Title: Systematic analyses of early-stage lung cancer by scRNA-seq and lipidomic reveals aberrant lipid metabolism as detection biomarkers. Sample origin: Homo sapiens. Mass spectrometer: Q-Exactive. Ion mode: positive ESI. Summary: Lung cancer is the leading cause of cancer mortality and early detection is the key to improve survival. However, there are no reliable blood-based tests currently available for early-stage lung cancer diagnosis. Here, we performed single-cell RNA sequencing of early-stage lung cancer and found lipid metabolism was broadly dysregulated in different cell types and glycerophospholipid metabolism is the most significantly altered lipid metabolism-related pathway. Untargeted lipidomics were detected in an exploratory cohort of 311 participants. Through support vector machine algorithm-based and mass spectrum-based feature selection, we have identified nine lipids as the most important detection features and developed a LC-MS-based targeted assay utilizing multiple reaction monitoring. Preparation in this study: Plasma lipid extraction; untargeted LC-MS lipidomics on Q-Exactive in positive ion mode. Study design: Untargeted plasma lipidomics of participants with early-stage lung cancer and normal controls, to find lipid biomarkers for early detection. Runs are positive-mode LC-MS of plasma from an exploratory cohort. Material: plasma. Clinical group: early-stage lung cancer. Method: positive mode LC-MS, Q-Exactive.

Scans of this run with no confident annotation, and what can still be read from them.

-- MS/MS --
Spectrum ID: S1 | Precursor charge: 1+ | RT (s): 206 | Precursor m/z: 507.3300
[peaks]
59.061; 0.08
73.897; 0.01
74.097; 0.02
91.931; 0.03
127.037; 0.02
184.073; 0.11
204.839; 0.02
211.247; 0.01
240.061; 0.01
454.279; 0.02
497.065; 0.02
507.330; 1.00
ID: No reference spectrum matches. No formula scored well. Fragments with one fitting formula: 74.097 C4H12N+, 59.061 C2H7N2+.

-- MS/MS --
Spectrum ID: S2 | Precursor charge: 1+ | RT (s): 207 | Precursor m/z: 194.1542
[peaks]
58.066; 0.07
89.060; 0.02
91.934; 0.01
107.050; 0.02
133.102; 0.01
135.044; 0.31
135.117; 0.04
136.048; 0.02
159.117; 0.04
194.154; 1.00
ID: Likely formula C12H19NO ([M+H]+, ion C12H20NO+).

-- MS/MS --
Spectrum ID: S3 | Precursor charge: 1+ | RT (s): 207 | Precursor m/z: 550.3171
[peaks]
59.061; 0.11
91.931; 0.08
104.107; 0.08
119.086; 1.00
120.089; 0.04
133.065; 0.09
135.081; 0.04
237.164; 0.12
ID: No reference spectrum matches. Formula candidates: C34H40N5O2+ (79% of fragment height). Fragments with one fitting formula: 104.107 C5H14NO+, 59.061 C2H7N2+.

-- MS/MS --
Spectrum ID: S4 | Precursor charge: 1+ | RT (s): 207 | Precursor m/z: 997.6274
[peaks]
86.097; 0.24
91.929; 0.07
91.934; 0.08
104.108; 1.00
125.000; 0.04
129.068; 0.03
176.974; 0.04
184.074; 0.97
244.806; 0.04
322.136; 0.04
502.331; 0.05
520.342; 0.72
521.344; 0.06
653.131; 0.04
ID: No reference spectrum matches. No formula scored well. Fragments with one fitting formula: 104.108 C5H14NO+, 86.097 C5H12N+. Commonly read as 104.108 (choline), though other structures fit.

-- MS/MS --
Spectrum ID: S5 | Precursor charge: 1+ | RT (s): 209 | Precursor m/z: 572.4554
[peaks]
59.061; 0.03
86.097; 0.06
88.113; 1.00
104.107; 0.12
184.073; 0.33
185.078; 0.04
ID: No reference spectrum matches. No formula scored well. Fragments with one fitting formula: 104.107 C5H14NO+, 88.113 C5H14N+, 86.097 C5H12N+.

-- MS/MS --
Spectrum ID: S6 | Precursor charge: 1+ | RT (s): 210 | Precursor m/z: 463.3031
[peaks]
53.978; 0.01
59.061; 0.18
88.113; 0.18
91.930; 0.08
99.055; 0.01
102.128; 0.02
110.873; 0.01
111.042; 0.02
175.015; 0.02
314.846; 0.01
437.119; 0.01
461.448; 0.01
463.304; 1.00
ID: Composition C25H44NaO6+; not identified further. This ion alone may not settle the call.

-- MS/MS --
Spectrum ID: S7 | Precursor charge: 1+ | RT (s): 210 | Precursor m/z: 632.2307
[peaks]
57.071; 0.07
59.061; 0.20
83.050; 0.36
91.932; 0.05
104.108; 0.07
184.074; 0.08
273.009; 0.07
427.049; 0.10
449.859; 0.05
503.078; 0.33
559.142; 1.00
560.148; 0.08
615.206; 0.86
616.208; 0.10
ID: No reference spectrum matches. No formula scored well. Mass differences fit NH3 to 615.206. Fragments with one fitting formula: 104.108 C5H14NO+, 59.061 C2H7N2+, 57.071 C4H9+.

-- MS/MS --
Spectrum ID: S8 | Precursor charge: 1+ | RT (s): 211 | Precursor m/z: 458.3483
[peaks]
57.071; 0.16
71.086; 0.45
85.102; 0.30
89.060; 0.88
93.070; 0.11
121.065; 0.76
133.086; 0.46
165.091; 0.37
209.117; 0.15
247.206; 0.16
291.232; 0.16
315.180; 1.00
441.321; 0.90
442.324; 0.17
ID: Tentatively CCCCCCCCCc1ccc(OCCOCCOCCOCCOCCO)cc1 or a related isomer (C25H44O6, [M+NH4]+). Class: Benzene and substituted derivatives.
Peak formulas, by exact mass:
441.321: C25H45O6+ loss of NH3
315.180: C16H27O6+
247.206: C17H27O+
209.117: C12H17O3+
165.091: C10H13O2+
121.065: C8H9O+
93.070: C7H9+
85.102: C6H13+
71.086: C5H11+
57.071: C4H9+
Possible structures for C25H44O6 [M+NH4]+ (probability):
28% CCCCCCC(C)(C)c1ccc(OCCOCCOCCOCCOCCO)cc1
14% CCCCCCCCCc1ccc(OCCOCCOCCOCCOCCO)cc1
58% none of these

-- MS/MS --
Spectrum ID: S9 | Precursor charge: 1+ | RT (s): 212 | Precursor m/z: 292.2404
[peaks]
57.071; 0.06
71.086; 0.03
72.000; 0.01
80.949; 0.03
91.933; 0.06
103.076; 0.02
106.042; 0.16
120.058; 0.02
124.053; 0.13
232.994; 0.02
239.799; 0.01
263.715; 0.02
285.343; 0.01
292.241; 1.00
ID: Ion formula probably C16H35ClNO+.
Peak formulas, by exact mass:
292.241: C16H35ClNO+ (precursor)
124.053: C4H11ClNO+
120.058: C5H11ClN+
106.042: C4H9ClN+
71.086: C5H11+
57.071: C4H9+
Possible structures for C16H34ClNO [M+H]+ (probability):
17% CCCCCCCCCCCCN(CCO)CCCl (in silico)
83% none of these

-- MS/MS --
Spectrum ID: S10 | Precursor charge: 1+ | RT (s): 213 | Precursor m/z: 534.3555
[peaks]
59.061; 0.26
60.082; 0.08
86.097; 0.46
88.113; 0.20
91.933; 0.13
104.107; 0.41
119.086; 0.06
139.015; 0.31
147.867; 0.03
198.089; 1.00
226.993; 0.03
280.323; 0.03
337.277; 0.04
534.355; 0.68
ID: Ion formula probably C27H53NO7P+. Class: Glycerophospholipids.
Peak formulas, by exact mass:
534.355: C27H53NO7P+ (precursor)
198.089: C6H17NO4P+
139.015: C3H8O4P+
119.086: C9H11+
104.107: C5H14NO+
88.113: C5H14N+
86.097: C5H12N+
60.082: C3H10N+
Possible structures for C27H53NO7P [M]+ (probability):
10% CCCCCC=CCC=CCCCCCCCC(=O)OCC(O)COP(=O)(OC)OCC[N+](C)(C)C (in silico)
3% CCCCCC=CCC=CCCCCCCCC(=O)OC(CO)COP(=O)(OC)OCC[N+](C)(C)C (in silico)
87% none of these

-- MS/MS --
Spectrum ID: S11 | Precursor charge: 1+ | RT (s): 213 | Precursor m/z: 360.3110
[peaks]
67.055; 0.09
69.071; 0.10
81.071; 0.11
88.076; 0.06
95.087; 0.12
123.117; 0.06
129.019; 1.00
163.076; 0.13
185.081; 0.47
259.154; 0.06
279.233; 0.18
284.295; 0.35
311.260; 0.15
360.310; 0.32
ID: Ion formula probably C20H42NO4+.

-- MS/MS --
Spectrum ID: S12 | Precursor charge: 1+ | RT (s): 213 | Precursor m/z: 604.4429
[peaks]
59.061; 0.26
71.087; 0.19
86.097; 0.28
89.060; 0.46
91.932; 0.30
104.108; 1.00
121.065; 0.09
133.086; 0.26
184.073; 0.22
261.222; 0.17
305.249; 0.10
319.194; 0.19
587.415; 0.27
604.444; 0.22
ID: Ion formula probably C32H62NO9+.
Peak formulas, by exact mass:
604.444: C32H62NO9+ (precursor)
587.415: C32H59O9+ loss of NH3
305.249: C20H33O2+
261.222: C18H29O+
121.065: C8H9O+
71.087: C5H11+

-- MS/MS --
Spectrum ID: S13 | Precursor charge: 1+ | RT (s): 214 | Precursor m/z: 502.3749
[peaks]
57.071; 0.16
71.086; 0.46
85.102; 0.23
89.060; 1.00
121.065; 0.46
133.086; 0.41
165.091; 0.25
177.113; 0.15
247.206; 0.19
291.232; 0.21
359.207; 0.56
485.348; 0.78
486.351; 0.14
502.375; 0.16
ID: Tentatively CCCCCCCCCc1ccc(OCCOCCOCCOCCOCCOCCO)cc1 or a related isomer (C27H48O7, [M+NH4]+). Class: Benzene and substituted derivatives.
Peak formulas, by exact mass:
502.375: C27H52NO7+ (precursor)
485.348: C27H49O7+ loss of NH3
359.207: C18H31O7+
247.206: C17H27O+
165.091: C10H13O2+
121.065: C8H9O+
85.102: C6H13+
71.086: C5H11+
57.071: C4H9+
Possible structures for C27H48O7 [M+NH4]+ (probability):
21% CCCCCCC(C)(C)c1ccc(OCCOCCOCCOCCOCCOCCO)cc1
14% CCCCCCCCCc1ccc(OCCOCCOCCOCCOCCOCCO)cc1
65% none of these

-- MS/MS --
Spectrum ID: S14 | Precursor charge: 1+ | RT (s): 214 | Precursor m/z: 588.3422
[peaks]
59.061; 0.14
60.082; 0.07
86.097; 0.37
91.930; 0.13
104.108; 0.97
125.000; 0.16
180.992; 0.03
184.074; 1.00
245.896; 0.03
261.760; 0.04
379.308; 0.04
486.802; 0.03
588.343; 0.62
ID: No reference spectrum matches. No formula scored well. Fragments with one fitting formula: 104.108 C5H14NO+, 86.097 C5H12N+, 60.082 C3H10N+, 59.061 C2H7N2+. Commonly read as 104.108 (choline), though other structures fit.

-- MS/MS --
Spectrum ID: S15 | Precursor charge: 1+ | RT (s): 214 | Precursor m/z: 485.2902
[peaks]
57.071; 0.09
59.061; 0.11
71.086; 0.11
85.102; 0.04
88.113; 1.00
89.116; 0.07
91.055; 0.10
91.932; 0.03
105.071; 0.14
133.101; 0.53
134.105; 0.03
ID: Ion formula probably C29H41O6+. This scan alone may not settle the call. Much of the strong signal is not assigned to this ion.

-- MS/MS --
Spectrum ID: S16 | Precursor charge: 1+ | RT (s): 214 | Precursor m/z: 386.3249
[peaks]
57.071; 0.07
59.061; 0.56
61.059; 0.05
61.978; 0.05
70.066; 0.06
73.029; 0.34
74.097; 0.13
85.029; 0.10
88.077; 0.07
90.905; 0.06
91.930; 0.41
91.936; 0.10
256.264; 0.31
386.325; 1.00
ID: Ion formula probably C22H44NO4+. This scan alone may not settle the call.

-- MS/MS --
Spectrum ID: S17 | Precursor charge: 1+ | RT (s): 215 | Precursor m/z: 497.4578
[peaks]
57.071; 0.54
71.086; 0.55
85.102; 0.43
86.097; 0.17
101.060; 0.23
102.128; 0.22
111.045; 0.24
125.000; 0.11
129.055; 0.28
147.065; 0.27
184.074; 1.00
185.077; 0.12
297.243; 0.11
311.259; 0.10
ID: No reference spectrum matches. No formula scored well. Fragments with one fitting formula: 102.128 C6H16N+, 86.097 C5H12N+, 85.102 C6H13+, 71.086 C5H11+, 57.071 C4H9+.

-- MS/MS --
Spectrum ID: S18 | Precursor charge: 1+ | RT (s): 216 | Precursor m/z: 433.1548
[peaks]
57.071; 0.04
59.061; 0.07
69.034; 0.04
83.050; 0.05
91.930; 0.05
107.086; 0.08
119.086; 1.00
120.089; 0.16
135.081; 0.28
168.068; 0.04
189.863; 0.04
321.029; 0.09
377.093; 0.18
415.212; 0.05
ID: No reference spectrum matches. Formula candidates: C20H25N4O5S+ (69% of fragment height); C28H21N2O3+ (69% of fragment height). Mass differences fit C4H8 to 377.093. Fragments with one fitting formula: 59.061 C2H7N2+.

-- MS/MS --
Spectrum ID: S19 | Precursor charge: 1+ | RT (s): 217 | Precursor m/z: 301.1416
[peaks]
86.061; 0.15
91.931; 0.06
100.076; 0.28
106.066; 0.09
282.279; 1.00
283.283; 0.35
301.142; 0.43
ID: Ion formula probably C18H21O4+. Possibly formed in the source. Much of the strong signal is not assigned to this ion.

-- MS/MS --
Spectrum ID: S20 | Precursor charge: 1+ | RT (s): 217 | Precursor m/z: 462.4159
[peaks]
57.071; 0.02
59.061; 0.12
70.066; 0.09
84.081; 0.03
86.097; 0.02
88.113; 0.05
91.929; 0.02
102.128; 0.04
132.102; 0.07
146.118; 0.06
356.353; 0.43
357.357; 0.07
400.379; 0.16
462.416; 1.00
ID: Ion formula probably C26H56NO5+.
Peak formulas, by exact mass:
462.416: C26H56NO5+ (precursor)
400.379: C24H50NO3+ loss of C2H6O2
356.353: C22H46NO2+
146.118: C7H16NO2+
132.102: C6H14NO2+
102.128: C6H16N+
88.113: C5H14N+
84.081: C5H10N+
70.066: C4H8N+
57.071: C4H9+
Possible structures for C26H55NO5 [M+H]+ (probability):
22% CCCCCCCCCCCCCCCCN(CCOCCO)CCOCCOCCO (in silico)
78% none of these

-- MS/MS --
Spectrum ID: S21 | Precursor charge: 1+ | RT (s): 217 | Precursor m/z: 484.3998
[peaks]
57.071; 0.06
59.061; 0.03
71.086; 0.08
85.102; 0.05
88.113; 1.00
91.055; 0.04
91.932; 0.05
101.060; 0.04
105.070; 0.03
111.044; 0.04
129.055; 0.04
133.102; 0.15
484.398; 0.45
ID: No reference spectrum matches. Formula candidates: C28H54NO5+ (88% of fragment height). Top candidate: [M+H]+ of C28H53NO5. Under C28H54NO5+: main product ions: 133.102 C10H13+, 129.055 C6H9O3+, 88.113 C5H14N+, 85.102 C6H13+, 71.086 C5H11+, 57.071 C4H9+.

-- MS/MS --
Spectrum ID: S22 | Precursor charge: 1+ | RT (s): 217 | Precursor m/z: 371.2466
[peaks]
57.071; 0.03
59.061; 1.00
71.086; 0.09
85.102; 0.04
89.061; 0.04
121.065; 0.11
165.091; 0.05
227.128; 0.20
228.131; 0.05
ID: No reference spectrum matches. No formula scored well. Fragments with one fitting formula: 71.086 C5H11+, 59.061 C2H7N2+.

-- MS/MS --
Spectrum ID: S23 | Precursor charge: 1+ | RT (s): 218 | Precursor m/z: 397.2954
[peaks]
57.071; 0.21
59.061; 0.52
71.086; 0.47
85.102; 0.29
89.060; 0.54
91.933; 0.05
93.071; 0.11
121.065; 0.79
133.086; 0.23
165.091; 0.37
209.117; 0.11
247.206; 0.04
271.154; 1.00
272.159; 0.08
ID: Tentatively nonoxynol 4, CCCCCCCCCc1ccc(OCCOCCOCCOCCO)cc1 or a related isomer (C23H40O5, [M+H]+). Class: Phenol ethers.
Peak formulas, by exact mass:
271.154: C14H23O5+
209.117: C12H17O3+
165.091: C10H13O2+
121.065: C8H9O+
93.071: C7H9+
85.102: C6H13+
71.086: C5H11+
57.071: C4H9+
Possible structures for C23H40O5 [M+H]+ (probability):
8% CCCCCCC(C)(C)c1ccc(OCCOCCOCCOCCO)cc1
7% nonoxynol 4, CCCCCCCCCc1ccc(OCCOCCOCCOCCO)cc1
85% none of these

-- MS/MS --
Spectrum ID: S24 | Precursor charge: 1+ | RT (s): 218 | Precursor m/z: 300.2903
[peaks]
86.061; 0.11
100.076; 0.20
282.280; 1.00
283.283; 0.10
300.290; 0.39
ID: Tentatively the lipid SPB 18:1;O2 (C18H37NO2, [M+H]+).
Peak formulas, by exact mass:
300.290: C18H38NO2+ (precursor)
282.280: C18H36NO+ loss of H2O
100.076: C5H10NO+
86.061: C4H8NO+

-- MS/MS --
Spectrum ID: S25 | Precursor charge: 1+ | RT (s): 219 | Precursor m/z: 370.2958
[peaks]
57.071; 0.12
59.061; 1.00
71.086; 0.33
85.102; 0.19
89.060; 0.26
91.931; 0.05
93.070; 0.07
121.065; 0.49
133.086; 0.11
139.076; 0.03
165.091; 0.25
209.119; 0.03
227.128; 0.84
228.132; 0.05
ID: Likely formula C21H36O4 ([M+NH4]+, ion C21H40NO4+).
Peak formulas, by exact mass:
227.128: C12H19O4+
165.091: C10H13O2+
121.065: C8H9O+
93.070: C7H9+
85.102: C6H13+
71.086: C5H11+
57.071: C4H9+
Possible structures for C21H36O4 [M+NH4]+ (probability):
23% CCCCCCC(C)(C)c1ccc(OCCOCCOCCO)cc1
4% CCCCCC(C)(CC)c1ccc(OCCOCCOCCO)cc1
73% none of these

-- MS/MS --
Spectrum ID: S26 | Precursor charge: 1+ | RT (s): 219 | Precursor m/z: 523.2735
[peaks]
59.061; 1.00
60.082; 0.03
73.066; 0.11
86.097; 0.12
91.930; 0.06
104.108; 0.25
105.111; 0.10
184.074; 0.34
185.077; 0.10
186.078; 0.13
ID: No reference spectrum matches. No formula scored well. Fragments with one fitting formula: 104.108 C5H14NO+, 86.097 C5H12N+, 59.061 C2H7N2+. Commonly read as 104.108 (choline), though other structures fit.

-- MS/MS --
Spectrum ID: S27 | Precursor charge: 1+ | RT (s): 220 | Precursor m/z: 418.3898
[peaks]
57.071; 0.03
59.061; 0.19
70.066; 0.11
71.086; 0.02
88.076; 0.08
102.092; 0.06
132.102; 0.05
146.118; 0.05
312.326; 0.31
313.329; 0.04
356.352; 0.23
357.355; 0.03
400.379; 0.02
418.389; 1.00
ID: Likely CCCCCCCCCCCCCCCCN(CCOCCO)CCOCCO or a close isomer (C24H51NO4, [M+H]+).
Peak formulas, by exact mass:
418.389: C24H52NO4+ (precursor)
400.379: C24H50NO3+ loss of H2O
356.352: C22H46NO2+ loss of C2H6O2
312.326: C20H42NO+
146.118: C7H16NO2+
132.102: C6H14NO2+
102.092: C5H12NO+
88.076: C4H10NO+
71.086: C5H11+
70.066: C4H8N+
57.071: C4H9+
Possible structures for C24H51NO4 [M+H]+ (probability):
75% CCCCCCCCCCCCCCCCN(CCOCCO)CCOCCO
25% none of these

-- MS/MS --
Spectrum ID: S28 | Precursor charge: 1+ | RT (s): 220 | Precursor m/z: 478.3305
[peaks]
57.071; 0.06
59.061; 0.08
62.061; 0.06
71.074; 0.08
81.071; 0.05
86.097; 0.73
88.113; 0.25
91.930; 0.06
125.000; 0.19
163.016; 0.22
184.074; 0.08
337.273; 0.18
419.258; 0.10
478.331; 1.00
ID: Likely the lipid LPC 16:0 (C24H50NO7P, [M+H-H2O]+).
Peak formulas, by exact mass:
478.331: C24H49NO6P+ (precursor)
419.258: C21H40O6P+ loss of C3H9N
337.273: C21H37O3+
184.074: C5H15NO4P+
163.016: C5H8O4P+
125.000: C2H6O4P+
88.113: C5H14N+
86.097: C5H12N+
81.071: C6H9+
62.061: C2H8NO+
57.071: C4H9+

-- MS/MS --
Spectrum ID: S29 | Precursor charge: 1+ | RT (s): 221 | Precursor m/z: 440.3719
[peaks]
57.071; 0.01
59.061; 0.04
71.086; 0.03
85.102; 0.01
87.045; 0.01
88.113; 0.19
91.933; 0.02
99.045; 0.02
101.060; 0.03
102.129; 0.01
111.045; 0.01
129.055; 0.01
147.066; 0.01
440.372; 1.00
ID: Likely CCCCCCCCCCCCCCCCN(CCOCCO)CCOCCO or a close isomer (C24H51NO4, [M+Na]+). This ion alone may not settle the call.
Peak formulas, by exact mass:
440.372: C24H51NNaO4+ (precursor)
147.066: C6H11O4+
129.055: C6H9O3+
111.045: C6H7O2+
102.129: C6H16N+
101.060: C5H9O2+
99.045: C5H7O2+
88.113: C5H14N+
87.045: C4H7O2+
85.102: C6H13+
71.086: C5H11+
57.071: C4H9+
